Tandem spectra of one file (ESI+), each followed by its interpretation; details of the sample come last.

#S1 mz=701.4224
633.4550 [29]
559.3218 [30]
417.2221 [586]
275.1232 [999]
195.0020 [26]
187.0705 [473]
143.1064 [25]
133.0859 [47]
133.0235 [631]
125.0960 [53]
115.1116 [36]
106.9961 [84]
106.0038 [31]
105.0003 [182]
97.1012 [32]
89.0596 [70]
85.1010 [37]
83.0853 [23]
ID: By mass alone: 125.0960 C8H13O+, 89.0596 C4H9O2+. Elutes at 13.0 min.

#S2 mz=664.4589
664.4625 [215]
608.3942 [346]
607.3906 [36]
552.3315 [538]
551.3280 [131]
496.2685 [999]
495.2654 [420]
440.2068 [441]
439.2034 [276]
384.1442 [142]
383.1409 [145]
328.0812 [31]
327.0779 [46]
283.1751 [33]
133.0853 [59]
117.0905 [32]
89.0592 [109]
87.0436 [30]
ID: Tentative composition C42H64O4P+. What was isolated is the M+1 isotope of that ion. Elutes at 13.1 min.

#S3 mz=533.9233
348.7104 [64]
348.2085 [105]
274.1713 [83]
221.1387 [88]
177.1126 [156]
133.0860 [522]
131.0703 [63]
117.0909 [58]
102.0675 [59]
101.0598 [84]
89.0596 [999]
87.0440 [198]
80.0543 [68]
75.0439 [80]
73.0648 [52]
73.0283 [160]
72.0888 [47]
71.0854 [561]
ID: By mass alone: 131.0703 C6H11O3+, 117.0909 C6H13O2+, 101.0598 C5H9O2+, 89.0596 C4H9O2+, 87.0440 C4H7O2+, 75.0439 C3H7O2+, 73.0648 C4H9O+, 73.0283 C3H5O2+, 71.0854 C5H11+. Possible markers: 89.0596 (polyethylene glycol unit). Elutes at 13.2 min.

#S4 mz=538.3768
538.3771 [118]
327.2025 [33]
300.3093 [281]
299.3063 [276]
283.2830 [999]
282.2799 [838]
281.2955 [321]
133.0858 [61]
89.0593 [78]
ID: By mass alone: 89.0593 C4H9O2+. Elutes at 13.3 min.

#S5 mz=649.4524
649.4484 [999] C32H66NaO11+ (precursor)
283.1763 [18] C12H27O7+
240.1524 [19]
239.1493 [46] C10H23O6+
221.1398 [19]
177.1130 [19] C8H17O4+
174.1097 [14]
133.0860 [136]
117.0910 [21] C6H13O2+
110.9541 [12]
89.0597 [189] C4H9O2+
87.0440 [37] C4H7O2+
80.0544 [12]
ID: Likely formula C32H66O11 ([M+Na]+, ion C32H66NaO11+). Class: Organooxygen compounds. Another ion of the same compound would help confirm this. Confidence 0.83. Elutes at 13.4 min.

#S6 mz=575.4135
547.3320 [39]
401.3369 [40]
195.1223 [999] C8H19O5+
177.1118 [102] C8H17O4+
151.0965 [120] C6H15O4+
133.0855 [399]
89.0593 [701] C4H9O2+
87.0437 [36]
73.0280 [46] C3H5O2+
ID: Likely formula C29H60O9 ([M+Na]+, ion C29H60NaO9+). Class: Organooxygen compounds. Another ion of the same compound would help confirm this. Confidence 0.88. Elutes at 13.9 min.

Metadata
Sample origin: Burkholderia
MS platform: Orbitrap ID-X
Study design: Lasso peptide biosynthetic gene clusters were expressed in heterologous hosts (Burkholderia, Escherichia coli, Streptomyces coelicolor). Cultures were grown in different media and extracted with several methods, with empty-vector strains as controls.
Preparation in this study: Culture extracts made by butanol extraction, XAD resin adsorption or methanol pellet extraction; non-targeted LC-MS/MS on an Orbitrap ID-X.
Sample metadata: extract: XAD resin; method: Orbitrap ID-X LC-MS/MS
Data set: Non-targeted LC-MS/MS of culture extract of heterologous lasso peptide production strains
